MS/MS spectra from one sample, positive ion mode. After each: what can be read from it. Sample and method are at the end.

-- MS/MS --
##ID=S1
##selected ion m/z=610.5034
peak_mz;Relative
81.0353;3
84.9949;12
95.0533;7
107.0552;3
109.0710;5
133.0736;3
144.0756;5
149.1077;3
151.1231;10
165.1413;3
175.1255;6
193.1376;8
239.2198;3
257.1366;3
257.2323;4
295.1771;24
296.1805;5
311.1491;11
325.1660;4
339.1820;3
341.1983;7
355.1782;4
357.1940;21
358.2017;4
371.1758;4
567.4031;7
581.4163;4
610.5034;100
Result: Small ions: 151.1231 C9H15N2+, 149.1077 C9H13N2+. No formula scored well. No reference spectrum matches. Elutes at 529 s.

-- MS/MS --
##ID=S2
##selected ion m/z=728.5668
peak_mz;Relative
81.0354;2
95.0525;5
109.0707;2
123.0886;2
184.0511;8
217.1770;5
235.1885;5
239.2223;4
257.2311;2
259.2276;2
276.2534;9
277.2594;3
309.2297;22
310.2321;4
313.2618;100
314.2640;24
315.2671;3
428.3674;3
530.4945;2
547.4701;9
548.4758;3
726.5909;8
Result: A weak lead: HexCer 35:2;O3, C41H77NO9, [M+H]+. Elutes at 555 s.
Peak formulas, by exact mass: 309.2297: C18H31NO3+•; 276.2534: C15H34NO3+

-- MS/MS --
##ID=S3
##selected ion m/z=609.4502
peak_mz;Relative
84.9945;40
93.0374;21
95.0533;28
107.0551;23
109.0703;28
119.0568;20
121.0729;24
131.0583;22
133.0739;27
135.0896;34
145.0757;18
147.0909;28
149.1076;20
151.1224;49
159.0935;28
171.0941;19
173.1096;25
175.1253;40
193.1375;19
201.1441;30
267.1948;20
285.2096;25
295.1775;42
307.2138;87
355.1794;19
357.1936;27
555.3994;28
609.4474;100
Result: Small ions: 149.1076 C9H13N2+. No formula scored well. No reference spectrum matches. Elutes at 523 s.

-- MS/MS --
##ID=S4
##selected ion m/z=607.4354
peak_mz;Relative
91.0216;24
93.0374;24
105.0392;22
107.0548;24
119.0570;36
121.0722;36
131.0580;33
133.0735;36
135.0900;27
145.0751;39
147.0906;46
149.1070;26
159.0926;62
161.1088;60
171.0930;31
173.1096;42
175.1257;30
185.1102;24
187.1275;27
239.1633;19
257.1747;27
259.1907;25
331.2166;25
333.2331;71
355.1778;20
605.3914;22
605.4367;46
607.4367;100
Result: Small ions: 149.1070 C9H13N2+. No formula scored well. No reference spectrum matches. Elutes at 512 s.

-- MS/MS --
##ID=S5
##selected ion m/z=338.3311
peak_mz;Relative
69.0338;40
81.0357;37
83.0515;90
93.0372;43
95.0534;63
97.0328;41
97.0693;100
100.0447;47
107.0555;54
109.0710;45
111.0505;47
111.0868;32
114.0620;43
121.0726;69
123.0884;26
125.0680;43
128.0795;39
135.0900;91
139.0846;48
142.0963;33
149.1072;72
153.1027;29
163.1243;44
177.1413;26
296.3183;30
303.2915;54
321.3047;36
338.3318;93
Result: Precursor loses NH3 to 321.3047. Small ions: 69.0338 C4H5O+. No formula scored well. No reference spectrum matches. Elutes at 521 s.

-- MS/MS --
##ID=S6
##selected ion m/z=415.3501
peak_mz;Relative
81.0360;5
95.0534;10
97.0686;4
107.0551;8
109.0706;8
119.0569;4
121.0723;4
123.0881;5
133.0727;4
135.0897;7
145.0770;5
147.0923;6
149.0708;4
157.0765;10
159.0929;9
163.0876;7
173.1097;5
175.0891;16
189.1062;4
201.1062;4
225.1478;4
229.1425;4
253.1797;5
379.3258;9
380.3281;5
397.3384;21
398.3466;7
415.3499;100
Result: Precursor loses H2O to 397.3384. No formula scored well. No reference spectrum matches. Elutes at 516 s.

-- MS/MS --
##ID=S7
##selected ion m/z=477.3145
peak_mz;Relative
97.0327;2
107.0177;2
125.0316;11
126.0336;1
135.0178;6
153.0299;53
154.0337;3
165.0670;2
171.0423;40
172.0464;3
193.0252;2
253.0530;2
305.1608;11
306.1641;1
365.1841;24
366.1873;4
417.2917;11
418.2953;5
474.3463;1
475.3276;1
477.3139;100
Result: Precursor loses C2H4O2 to 417.2917. Small ions: 153.0299 C6H5N2O3+. No formula scored well. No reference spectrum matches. Elutes at 520 s.

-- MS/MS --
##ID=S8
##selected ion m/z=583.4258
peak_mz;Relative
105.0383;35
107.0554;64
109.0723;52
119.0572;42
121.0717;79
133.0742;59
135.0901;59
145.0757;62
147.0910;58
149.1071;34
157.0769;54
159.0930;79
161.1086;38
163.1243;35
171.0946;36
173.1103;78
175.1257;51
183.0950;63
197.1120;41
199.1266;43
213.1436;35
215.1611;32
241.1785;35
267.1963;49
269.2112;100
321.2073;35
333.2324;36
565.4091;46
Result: Small ions: 149.1071 C9H13N2+. No formula scored well. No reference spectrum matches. Elutes at 513 s.

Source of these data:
Organism or sample type: Lobophytum sp.
Instrument: maXis
This injection: material: soft coral extract
Project: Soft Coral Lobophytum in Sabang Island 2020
